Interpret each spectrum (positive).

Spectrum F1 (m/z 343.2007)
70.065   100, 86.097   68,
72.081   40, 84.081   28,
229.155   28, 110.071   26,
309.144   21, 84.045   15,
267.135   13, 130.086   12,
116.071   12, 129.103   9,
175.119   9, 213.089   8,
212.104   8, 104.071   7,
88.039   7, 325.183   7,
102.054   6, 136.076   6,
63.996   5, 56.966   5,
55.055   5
Fragments with one fitting formula: 129.103 C6H13N2O+, 116.071 C5H10NO2+, 104.071 C4H10NO2+, 86.097 C5H12N+, 84.081 C5H10N+, 84.045 C4H6NO+, 72.081 C4H10N+, 70.065 C4H8N+. Ranked ion formulas (unconfirmed): C20H27N2O3+ 0.20. Retention time: 55 s.

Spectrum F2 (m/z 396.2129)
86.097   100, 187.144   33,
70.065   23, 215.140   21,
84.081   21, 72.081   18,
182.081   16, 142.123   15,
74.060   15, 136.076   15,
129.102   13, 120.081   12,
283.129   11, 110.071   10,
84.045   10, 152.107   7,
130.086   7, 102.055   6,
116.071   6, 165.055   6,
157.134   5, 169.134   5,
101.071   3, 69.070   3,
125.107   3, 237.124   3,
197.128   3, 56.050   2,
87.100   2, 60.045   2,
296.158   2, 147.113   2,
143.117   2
Fragment formulas: 215.140 C10H19N2O3+, 187.144 C9H19N2O2+, 86.097 C5H12N+, 84.081 C5H10N+, 72.081 C4H10N+, 70.065 C4H8N+. C19H30N3O6+; most likely C19H29N3O6 as [M+H]+. No structure assigned. Class: Polypeptides. (p = 0.96). Retention time: 136 s.
Ranked candidates for C19H29N3O6 [M+H]+: Thr-Leu-Tyr, CC(C)CC(NC(=O)C(N)C(C)O)C(=O)NC(Cc1ccc(O)cc1)C(=O)O (0.27); Thr-Ile-Tyr, CCC(C)C(NC(=O)C(N)C(C)O)C(=O)NC(Cc1ccc(O)cc1)C(=O)O (0.11); not listed (0.62)

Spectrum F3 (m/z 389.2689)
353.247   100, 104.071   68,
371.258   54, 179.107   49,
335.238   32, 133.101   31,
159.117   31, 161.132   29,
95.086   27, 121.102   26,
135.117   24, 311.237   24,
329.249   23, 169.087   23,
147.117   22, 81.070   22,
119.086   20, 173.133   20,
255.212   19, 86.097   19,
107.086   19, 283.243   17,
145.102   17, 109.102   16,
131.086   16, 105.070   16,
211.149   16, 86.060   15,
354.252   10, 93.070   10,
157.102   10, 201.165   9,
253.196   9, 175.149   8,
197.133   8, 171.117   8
Losses from the precursor: H2O to 371.258, 2 H2O to 353.247, 3 H2O to 335.238, C2H4O2 to 329.249. Fragments with one fitting formula: 169.087 C9H13O3+, 161.132 C12H17+, 159.117 C12H15+, 135.117 C10H15+, 133.101 C10H13+, 121.102 C9H13+, 104.071 C4H10NO2+, 95.086 C7H11+. Retention time: 230 s.

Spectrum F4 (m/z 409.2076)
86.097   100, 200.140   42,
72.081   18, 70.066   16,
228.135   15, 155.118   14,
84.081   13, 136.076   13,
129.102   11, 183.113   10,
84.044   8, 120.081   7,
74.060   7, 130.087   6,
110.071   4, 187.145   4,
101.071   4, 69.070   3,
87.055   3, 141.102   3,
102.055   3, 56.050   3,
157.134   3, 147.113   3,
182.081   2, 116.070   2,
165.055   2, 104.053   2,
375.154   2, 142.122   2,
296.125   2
Main product ions: 200.140 C9H18N3O2+, 86.097 C5H12N+, 72.081 C4H10N+, 70.066 C4H8N+. Tentatively Asn-Ile-Tyr, CCC(C)C(NC(=O)C(N)CC(N)=O)C(=O)NC(Cc1ccc(O)cc1)C(=O)O or a related isomer (C19H28N4O6, [M+H]+). (p = 0.52). Retention time: 119 s.
Ranked candidates for C19H28N4O6 [M+H]+: Asn-Ile-Tyr, CCC(C)C(NC(=O)C(N)CC(N)=O)C(=O)NC(Cc1ccc(O)cc1)C(=O)O (0.18); Asn-Leu-Tyr, CC(C)CC(NC(=O)C(N)CC(N)=O)C(=O)NC(Cc1ccc(O)cc1)C(=O)O (0.04); Ile-Asn-Tyr, CCC(C)C(N)C(=O)NC(CC(N)=O)C(=O)NC(Cc1ccc(O)cc1)C(=O)O (0.04); not listed (0.74)

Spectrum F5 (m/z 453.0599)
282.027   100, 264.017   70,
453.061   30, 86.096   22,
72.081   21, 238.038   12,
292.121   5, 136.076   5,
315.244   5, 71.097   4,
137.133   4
Fragments with one fitting formula: 86.096 C5H12N+, 72.081 C4H10N+. Ranked ion formulas (unconfirmed): C18H17N2O10S+ 0.76. The first would be C18H16N2O10S as [M+H]+. Retention time: 92 s.

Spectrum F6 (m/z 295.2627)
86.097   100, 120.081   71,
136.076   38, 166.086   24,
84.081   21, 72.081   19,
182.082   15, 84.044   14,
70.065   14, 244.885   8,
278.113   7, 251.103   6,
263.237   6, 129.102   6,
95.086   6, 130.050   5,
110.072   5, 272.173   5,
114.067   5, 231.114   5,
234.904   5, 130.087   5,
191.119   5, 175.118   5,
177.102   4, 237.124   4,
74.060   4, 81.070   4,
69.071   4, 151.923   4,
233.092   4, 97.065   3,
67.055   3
Fragments with one fitting formula: 95.086 C7H11+, 86.097 C5H12N+, 84.081 C5H10N+, 84.044 C4H6NO+, 72.081 C4H10N+, 70.065 C4H8N+. Retention time: 88 s.

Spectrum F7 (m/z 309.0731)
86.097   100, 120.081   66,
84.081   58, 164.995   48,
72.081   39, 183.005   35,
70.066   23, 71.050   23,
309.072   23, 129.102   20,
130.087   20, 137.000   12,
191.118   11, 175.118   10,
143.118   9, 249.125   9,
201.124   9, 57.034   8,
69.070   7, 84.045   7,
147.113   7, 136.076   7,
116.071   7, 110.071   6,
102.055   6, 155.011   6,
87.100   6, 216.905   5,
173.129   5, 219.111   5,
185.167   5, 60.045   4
Fragments with one fitting formula: 120.081 C8H10N+, 86.097 C5H12N+, 84.081 C5H10N+, 72.081 C4H10N+, 71.050 C4H7O+, 70.066 C4H8N+, 69.070 C5H9+, 57.034 C3H5O+. Retention time: 67 s.

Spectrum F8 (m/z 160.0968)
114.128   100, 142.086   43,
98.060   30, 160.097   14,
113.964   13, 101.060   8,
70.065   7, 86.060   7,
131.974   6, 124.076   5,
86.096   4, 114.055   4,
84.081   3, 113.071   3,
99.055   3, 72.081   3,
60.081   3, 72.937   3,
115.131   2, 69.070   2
Losses from the precursor: H2O to 142.086. Fragments: 142.086 C7H12NO2+, 98.060 C5H8NO+. C7H14NO3+; most likely C7H13NO3 as [M+H]+. No structure assigned. Retention time: 22 s.

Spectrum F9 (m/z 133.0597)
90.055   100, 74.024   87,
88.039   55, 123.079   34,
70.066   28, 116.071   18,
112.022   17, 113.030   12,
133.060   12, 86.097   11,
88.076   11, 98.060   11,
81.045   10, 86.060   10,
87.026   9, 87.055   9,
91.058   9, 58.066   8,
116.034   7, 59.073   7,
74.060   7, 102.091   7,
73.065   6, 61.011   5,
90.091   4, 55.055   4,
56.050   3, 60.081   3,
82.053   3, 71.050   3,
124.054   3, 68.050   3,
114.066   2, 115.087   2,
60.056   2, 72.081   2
Losses from the precursor: HNCO to 90.055, CH3NO to 88.039. Fragments with one fitting formula: 90.055 C3H8NO2+, 88.039 C3H6NO2+, 87.055 C3H7N2O+, 86.060 C4H8NO+, 81.045 C4H5N2+, 74.024 C2H4NO2+, 70.066 C4H8N+, 58.066 C3H8N+. Retention time: 15 s.

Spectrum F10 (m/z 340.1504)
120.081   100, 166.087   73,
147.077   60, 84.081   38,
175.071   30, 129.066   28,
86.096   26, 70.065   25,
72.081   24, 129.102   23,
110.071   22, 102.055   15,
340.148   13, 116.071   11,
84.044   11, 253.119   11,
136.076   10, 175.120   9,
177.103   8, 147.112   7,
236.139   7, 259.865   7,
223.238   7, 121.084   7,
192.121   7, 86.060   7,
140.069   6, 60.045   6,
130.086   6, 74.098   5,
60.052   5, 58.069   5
Fragment formulas: 166.087 C9H12NO2+, 147.077 C5H11N2O3+, 120.081 C8H10N+, 84.081 C5H10N+. Tentatively Ser-Ser-Phe, NC(CO)C(=O)NC(CO)C(=O)NC(Cc1ccccc1)C(=O)O or a related isomer (C15H21N3O6, [M+H]+). (p = 0.60). Retention time: 52 s.
Ranked candidates for C15H21N3O6 [M+H]+: Ser-Ser-Phe, NC(CO)C(=O)NC(CO)C(=O)NC(Cc1ccccc1)C(=O)O (0.60); not listed (0.40)

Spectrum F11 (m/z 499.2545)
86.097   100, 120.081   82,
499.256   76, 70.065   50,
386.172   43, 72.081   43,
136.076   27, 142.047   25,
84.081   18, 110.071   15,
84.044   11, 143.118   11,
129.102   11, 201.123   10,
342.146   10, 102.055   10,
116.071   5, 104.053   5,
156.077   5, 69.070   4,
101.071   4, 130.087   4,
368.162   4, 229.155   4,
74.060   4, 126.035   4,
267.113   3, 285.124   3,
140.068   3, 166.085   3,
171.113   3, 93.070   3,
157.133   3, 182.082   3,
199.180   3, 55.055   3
Tentative composition C24H36N4NaO6+. Another ion of the same compound would help confirm this. (p = 0.62). Retention time: 191 s.

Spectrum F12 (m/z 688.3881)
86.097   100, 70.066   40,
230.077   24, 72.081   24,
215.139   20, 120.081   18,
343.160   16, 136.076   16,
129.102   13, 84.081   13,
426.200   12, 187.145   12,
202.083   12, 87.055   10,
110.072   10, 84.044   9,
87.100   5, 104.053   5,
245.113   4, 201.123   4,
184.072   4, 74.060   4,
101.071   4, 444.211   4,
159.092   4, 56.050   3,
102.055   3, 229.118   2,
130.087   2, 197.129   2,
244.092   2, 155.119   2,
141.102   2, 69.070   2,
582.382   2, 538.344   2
C30H54N7O11+; most likely C30H53N7O11 as [M+H]+. No structure assigned. This scan alone may not settle the call. (p = 0.89). Retention time: 202 s.

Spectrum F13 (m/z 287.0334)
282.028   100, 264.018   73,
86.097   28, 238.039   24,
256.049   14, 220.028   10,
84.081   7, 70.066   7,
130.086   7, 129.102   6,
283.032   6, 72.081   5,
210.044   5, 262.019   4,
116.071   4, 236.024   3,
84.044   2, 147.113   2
Fragments with one fitting formula: 86.097 C5H12N+, 84.081 C5H10N+, 70.066 C4H8N+. Retention time: 91 s.

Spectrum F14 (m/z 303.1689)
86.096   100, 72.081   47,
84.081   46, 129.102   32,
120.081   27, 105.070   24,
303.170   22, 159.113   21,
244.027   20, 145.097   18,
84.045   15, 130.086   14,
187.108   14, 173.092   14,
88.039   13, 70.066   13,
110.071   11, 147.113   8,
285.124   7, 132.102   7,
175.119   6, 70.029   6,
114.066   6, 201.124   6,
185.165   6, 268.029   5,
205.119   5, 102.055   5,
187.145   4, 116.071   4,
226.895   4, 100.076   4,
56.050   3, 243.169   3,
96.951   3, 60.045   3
C15H24N2NaO3+; most likely C15H24N2O3 as [M+Na]+. No structure assigned. Another ion of the same compound would help confirm this. (p = 0.76). Retention time: 64 s.

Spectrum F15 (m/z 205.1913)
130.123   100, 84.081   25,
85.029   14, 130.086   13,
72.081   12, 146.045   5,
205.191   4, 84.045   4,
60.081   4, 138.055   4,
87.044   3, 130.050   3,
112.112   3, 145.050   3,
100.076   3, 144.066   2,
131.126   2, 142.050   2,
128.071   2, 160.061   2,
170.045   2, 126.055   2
[M+H]+ of C10H24N2O2; best candidate, uncertain: 3-[4-(3-hydroxypropylamino)butylamino]propan-1-ol, OCCCNCCCCNCCCO. (p = 0.63). Retention time: 18 s.
Ranked candidates for C10H24N2O2 [M+H]+: 3-[4-(3-hydroxypropylamino)butylamino]propan-1-ol, OCCCNCCCCNCCCO (0.63); not listed (0.37)

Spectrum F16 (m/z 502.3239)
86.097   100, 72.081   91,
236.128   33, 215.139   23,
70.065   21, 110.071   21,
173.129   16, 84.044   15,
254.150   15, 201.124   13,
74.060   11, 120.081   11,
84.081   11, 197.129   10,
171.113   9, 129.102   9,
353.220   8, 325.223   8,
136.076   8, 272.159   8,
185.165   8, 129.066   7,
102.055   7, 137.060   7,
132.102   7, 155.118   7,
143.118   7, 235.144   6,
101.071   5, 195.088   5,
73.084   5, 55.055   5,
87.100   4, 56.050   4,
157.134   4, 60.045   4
C23H44N5O7+; most likely C23H43N5O7 as [M+H]+. No structure assigned. This scan alone may not settle the call. (p = 0.88). Retention time: 172 s.
